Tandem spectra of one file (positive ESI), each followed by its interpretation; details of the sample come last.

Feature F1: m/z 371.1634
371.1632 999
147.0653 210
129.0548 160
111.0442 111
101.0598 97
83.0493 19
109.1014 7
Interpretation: Likely siloxane background ion. A better scan would help confirm this. (p = 0.93). Elutes at 11.9 min.

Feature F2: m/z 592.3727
89.0599 999 C4H9O2+
133.0860 517 C6H13O3+
495.3900 424 C26H55O8+ (loss of H3NO3S)
177.1126 178 C8H17O4+
85.1013 172 C6H13+
512.4173 138
327.2022 108 C14H31O8+
257.2480 104 C16H33O2+
301.2758 63
117.0912 60 C6H13O2+
97.1015 39
87.0442 39
111.1169 32
99.1169 29
Interpretation: Tentatively CCCCCCCCCCCCOCCOCCOCCOCCOCCOCCOCCOS(=O)(=O)O or a related isomer (C26H54O11S, [M+NH4]+). (p = 0.57). Elutes at 11.6 min.
Structure candidates for C26H54O11S [M+NH4]+, most likely first: CCCCCCCCCCCCOCCOCCOCCOCCOCCOCCOCCOS(=O)(=O)O 0.57; none of these 0.43

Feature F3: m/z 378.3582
89.0599 999
151.0967 659 C6H15O4+
133.0861 249
85.1014 171 C6H13+
361.3315 116 C21H45O4+ (loss of NH3)
107.0704 74 C4H11O3+
87.0443 72 C4H7O2+
175.0975 28
97.1013 28
83.0859 21
99.0443 16
91.8650 14
305.8722 14
Interpretation: Tentatively 2-[2-(2-pentadecoxyethoxy)ethoxy]ethanol, CCCCCCCCCCCCCCCOCCOCCOCCO or a related isomer (C21H44O4, [M+NH4]+). (p = 0.66). Elutes at 11.6 min.
Structure candidates for C21H44O4 [M+NH4]+, most likely first: 2-[2-(2-pentadecoxyethoxy)ethoxy]ethanol, CCCCCCCCCCCCCCCOCCOCCOCCO 0.66; none of these 0.34

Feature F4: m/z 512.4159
89.0598 999 C4H9O2+
133.0861 481 C6H13O3+
85.1013 175 C6H13+
177.1125 166 C8H17O4+
495.3897 105 C26H55O8+ (loss of NH3)
327.2027 63
257.2481 60 C16H33O2+
117.0910 57 C6H13O2+
97.1012 54 C7H13+
237.1125 42
83.0858 41 C6H11+
301.2737 41
87.0442 39
107.0704 38
Interpretation: Likely Dodecylheptaglycol, CCCCCCCCCCCCOCCOCCOCCOCCOCCOCCOCCO or a close isomer (C26H54O8, [M+NH4]+). Likely class: Organooxygen compounds. (p = 0.70). Elutes at 11.7 min.
Structure candidates for C26H54O8 [M+NH4]+, most likely first: Dodecylheptaglycol, CCCCCCCCCCCCOCCOCCOCCOCCOCCOCCOCCO 0.70; none of these 0.30

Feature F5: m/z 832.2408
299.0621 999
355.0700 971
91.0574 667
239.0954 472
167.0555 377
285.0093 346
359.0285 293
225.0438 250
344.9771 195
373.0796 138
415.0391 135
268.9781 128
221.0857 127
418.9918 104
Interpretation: Likely siloxane background ion. (p = 0.95). Elutes at 12.1 min.

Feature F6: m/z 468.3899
89.0599 999
133.0861 480
85.1013 179 C6H13+
451.3639 174 C24H51O7+ (loss of NH3)
177.1123 143
283.1754 113 C12H27O7+
257.2476 71 C16H33O2+
97.1013 48 C7H13+
107.0704 36
99.1169 32
301.2752 30
117.0914 29
87.0443 25
195.1234 24
Interpretation: Likely formula C24H50O7 ([M+NH4]+, ion C24H54NO7+). Likely class: Organooxygen compounds. (p = 0.82). Elutes at 11.7 min.
Structure candidates for C24H50O7 [M+NH4]+, most likely first: Hexaethylene glycol monododecyl ether, CCCCCCCCCCCCOCCOCCOCCOCCOCCOCCO 0.38; CCCCCCCCCCC(C)OCCOCCOCCOCCOCCOCCO (in silico) 0.05; none of these 0.57

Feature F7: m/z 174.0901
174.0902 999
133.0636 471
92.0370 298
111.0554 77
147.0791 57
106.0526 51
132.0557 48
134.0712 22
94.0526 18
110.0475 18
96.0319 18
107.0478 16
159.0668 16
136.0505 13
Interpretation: Mass differences fit HCN to 147.0791. Small ions: 132.0557 C7H6N3+. No formula scored well. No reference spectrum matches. Elutes at 11.6 min.

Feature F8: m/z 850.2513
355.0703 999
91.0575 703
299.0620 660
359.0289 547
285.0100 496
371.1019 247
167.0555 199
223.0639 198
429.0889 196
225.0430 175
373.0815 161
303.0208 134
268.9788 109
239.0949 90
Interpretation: Likely siloxane background ion. (p = 0.95). Elutes at 11.6 min.

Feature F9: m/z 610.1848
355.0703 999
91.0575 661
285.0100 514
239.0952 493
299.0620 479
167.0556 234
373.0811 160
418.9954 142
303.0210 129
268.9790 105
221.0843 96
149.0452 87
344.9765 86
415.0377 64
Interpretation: Likely siloxane background ion. (p = 0.95). Elutes at 12.1 min.

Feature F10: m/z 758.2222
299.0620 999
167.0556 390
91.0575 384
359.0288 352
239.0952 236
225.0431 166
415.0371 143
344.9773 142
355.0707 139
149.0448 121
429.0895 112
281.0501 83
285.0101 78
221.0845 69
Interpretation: Likely siloxane background ion. (p = 0.95). Elutes at 12.5 min.

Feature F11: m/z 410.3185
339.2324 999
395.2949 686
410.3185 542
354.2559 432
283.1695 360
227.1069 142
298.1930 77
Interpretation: Mass differences fit C4H8 to 354.2559. Candidate ion formulas, none certain: C24H45NO2P+, score 0.10. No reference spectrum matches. Elutes at 11.9 min.

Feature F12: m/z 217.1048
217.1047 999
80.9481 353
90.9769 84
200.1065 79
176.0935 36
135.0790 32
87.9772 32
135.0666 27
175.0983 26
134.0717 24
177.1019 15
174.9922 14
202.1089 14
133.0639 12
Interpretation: Small ions: 135.0666 C6H7N4+, 134.0717 C7H8N3+. No formula scored well. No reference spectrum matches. Elutes at 12.5 min.

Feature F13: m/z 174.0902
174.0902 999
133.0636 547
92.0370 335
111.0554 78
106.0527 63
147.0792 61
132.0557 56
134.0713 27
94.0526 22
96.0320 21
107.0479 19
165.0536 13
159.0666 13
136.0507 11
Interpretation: Mass differences fit HCN to 147.0792. Small ions: 132.0557 C7H6N3+. No formula scored well. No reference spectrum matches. Elutes at 12.2 min.

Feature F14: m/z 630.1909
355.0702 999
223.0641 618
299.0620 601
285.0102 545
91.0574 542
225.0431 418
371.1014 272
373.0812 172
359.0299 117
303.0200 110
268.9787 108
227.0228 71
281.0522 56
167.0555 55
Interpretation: Likely siloxane background ion. (p = 0.95). Elutes at 12.1 min.

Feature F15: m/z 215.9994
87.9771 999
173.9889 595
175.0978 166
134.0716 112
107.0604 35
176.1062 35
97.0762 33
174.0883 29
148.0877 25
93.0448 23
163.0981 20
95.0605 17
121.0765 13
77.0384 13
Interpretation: Mass differences fit C2H2O to 173.9889. No formula scored well. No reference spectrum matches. Elutes at 12.1 min.

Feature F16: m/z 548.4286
548.4292 999 precursor
210.1855 280 C13H24NO+
211.1889 164
89.0599 44
227.2121 38
228.2153 34
133.0860 30
250.1780 28 C13H25NNaO2+
371.1640 24
531.4951 19
254.2472 17 C16H32NO+
95.0855 16 C7H11+
451.3642 15
81.0700 14 C6H9+
Interpretation: Tentatively the lipid Cer 31:2;O4 (C31H59NO5, [M+Na]+). (p = 0.53). Elutes at 11.8 min.

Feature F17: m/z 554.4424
221.1175 999 C13H17O3+
85.0286 917 C4H5O2+
321.2066 359
175.1120 232 C12H15O+
277.1801 167 C17H25O3+
203.1064 102 C13H15O2+
89.0599 61
265.1433 58 C15H21O4+
383.2438 49 C21H35O6+
161.0967 40
99.0443 39
537.4155 33
85.1013 30
165.0553 26
Interpretation: Likely formula C32H56O6 ([M+NH4]+, ion C32H60NO6+). (p = 0.75). Elutes at 12.0 min.

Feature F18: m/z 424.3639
89.0599 999
133.0861 524
407.3375 254 C22H47O6+ (loss of NH3)
85.1014 181 C6H13+
239.1493 176 C10H23O6+
177.1125 102
186.1486 52 C10H20NO2+
257.2482 49
107.0705 46 C4H11O3+
154.1229 36
151.0965 35
97.1015 34
111.1171 34
99.1170 33
Interpretation: Likely Laureth-5, CCCCCCCCCCCCOCCOCCOCCOCCOCCO or a close isomer (C22H46O6, [M+NH4]+). (p = 0.82). Elutes at 11.6 min.
Structure candidates for C22H46O6 [M+NH4]+, most likely first: Laureth-5, CCCCCCCCCCCCOCCOCCOCCOCCOCCO 0.82; none of these 0.18

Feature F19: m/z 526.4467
221.1176 999 C13H17O3+
228.1962 660 C13H26NO2+
193.1225 425 C12H17O2+
175.1484 297 C13H19+
193.1589 193 C13H21O+
95.0856 193 C7H11+
109.1014 129 C8H13+
83.0859 108 C6H11+
211.1698 96 C13H23O2+
133.1011 91 C10H13+
97.1014 82 C7H13+
81.0700 73 C6H9+
119.0856 67 C9H11+
137.0601 59 C8H9O2+
Interpretation: Ion formula C31H60NO5+; adduct and structure open. A better scan would help confirm this. (p = 0.96). Elutes at 11.8 min.

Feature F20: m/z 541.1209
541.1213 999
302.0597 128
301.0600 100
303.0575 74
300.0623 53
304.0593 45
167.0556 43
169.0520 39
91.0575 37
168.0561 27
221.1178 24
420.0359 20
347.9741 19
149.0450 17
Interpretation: Small ions: 168.0561 C10H6N3+, 149.0450 C5H9O5+. No formula scored well. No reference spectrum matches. Elutes at 12.1 min.

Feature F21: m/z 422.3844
89.0598 999
133.0860 415
195.1229 404 C8H19O5+
405.3580 286 C23H49O5+ (loss of NH3)
85.1014 166 C6H13+
107.0703 109 C4H11O3+
177.1122 108
151.0967 87 C6H15O4+
87.0443 43 C4H7O2+
97.1014 41 C7H13+
83.0857 38
111.1170 24
130.0866 24
299.2949 23
Interpretation: Tentatively 2-[2-[2-(2-pentadecoxyethoxy)ethoxy]ethoxy]ethanol, CCCCCCCCCCCCCCCOCCOCCOCCOCCO or a related isomer (C23H48O5, [M+NH4]+). (p = 0.52). Elutes at 11.6 min.
Structure candidates for C23H48O5 [M+NH4]+, most likely first: 2-[2-[2-(2-pentadecoxyethoxy)ethoxy]ethoxy]ethanol, CCCCCCCCCCCCCCCOCCOCCOCCOCCO 0.52; none of these 0.48

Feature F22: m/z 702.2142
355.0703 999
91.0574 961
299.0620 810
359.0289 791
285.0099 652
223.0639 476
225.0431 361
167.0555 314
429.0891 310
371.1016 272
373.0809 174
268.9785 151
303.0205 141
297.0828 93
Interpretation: Likely siloxane background ion. (p = 0.95). Elutes at 12.0 min.

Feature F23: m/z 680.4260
89.0598 999 C4H9O2+
133.0861 557 C6H13O3+
583.4425 263 C30H63O10+ (loss of H3NO3S)
600.4683 217
177.1120 208 C8H17O4+
85.1013 163 C6H13+
495.2653 159
87.0444 99 C4H7O2+
257.2481 91 C16H33O2+
301.2730 86 C18H37O3+
551.3297 82
117.0912 75 C6H13O2+
439.2061 73
607.3944 70
Interpretation: Tentatively CCCCCCCCCCCCOCCOCCOCCOCCOCCOCCOCCOCCOCCOS(=O)(=O)O or a related isomer (C30H62O13S, [M+NH4]+). Likely class: Organic sulfuric acids and derivatives. (p = 0.59). Elutes at 11.7 min.
Structure candidates for C30H62O13S [M+NH4]+, most likely first: CCCCCCCCCCCCOCCOCCOCCOCCOCCOCCOCCOCCOCCOS(=O)(=O)O 0.59; none of these 0.41

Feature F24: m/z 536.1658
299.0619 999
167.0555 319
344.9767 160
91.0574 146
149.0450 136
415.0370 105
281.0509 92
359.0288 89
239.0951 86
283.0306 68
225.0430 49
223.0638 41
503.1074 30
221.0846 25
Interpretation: Likely siloxane background ion. (p = 0.95). Elutes at 12.1 min.

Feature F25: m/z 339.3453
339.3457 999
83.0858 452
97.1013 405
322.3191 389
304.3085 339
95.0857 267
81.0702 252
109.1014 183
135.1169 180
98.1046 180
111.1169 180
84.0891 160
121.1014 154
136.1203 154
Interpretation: Tentatively the lipid FA 22:1 amide (C22H43NO, [M+H]+). The selected precursor is its M+1 isotope peak. (p = 0.91). Elutes at 12.6 min.

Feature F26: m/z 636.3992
89.0598 999 C4H9O2+
133.0861 540 C6H13O3+
539.4166 385 C28H59O9+ (loss of H3NO3S)
177.1125 207 C8H17O4+
85.1014 182 C6H13+
556.4442 150
117.0912 140 C6H13O2+
257.2470 122 C16H33O2+
301.2745 81 C18H37O3+
87.0441 79 C4H7O2+
371.2285 62 C16H35O9+
97.1014 57 C7H13+
233.1752 50 C12H25O4+
115.0756 45 C6H11O2+
Interpretation: Likely CCCCCCCCCCCCOCCOCCOCCOCCOCCOCCOCCOCCOS(=O)(=O)O or a close isomer (C28H58O12S, [M+NH4]+). Likely class: Organic sulfuric acids and derivatives. (p = 0.72). Elutes at 11.7 min.
Structure candidates for C28H58O12S [M+NH4]+, most likely first: CCCCCCCCCCCCOCCOCCOCCOCCOCCOCCOCCOCCOS(=O)(=O)O 0.72; none of these 0.28

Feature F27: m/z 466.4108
89.0598 999
133.0860 593
239.1495 227 C10H23O6+
449.3840 215 C25H53O6+ (loss of NH3)
85.1014 200 C6H13+
177.1122 112
97.1013 46 C7H13+
386.2959 42
83.0857 41 C6H11+
151.0968 38
107.0705 36
299.2953 35
195.1227 35
117.0911 29
Interpretation: Tentatively CCCCCCCCCCCCCCCOCCOCCOCCOCCOCCO or a related isomer (C25H52O6, [M+NH4]+). (p = 0.54). Elutes at 11.6 min.
Structure candidates for C25H52O6 [M+NH4]+, most likely first: CCCCCCCCCCCCCCCOCCOCCOCCOCCOCCO 0.54; none of these 0.46

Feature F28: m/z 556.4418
89.0599 999 C4H9O2+
133.0861 506 C6H13O3+
85.1014 169 C6H13+
177.1122 154 C8H17O4+
219.1756 102
539.4130 94
257.2474 72 C16H33O2+
117.0911 62 C6H13O2+
237.1136 47
371.2269 43 C16H35O9+
169.1956 42 C12H25+
97.1015 37
209.1191 36
87.0444 35
Interpretation: Tentatively Octaethylene glycol monododecyl ether, CCCCCCCCCCCCOCCOCCOCCOCCOCCOCCOCCOCCO or a related isomer (C28H58O9, [M+NH4]+). (p = 0.57). Elutes at 11.7 min.
Structure candidates for C28H58O9 [M+NH4]+, most likely first: Octaethylene glycol monododecyl ether, CCCCCCCCCCCCOCCOCCOCCOCCOCCOCCOCCOCCO 0.57; none of these 0.43

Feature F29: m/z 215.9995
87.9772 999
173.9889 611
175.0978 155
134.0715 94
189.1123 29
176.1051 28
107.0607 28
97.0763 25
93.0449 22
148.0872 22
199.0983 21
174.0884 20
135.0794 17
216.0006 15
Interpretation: Mass differences fit C2H2O to 173.9889. No formula scored well. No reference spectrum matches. Elutes at 12.6 min.

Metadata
Source given for the study: environmental samples
Mass spectrometer: Q Exactive
Study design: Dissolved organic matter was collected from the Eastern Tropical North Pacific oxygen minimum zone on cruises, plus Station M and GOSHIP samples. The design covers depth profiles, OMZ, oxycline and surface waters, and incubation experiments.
Extract: solid phase extraction (PPL), methanol
Material: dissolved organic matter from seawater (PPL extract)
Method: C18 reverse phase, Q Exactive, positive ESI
Title: Lab ETNP 2017 and 2018
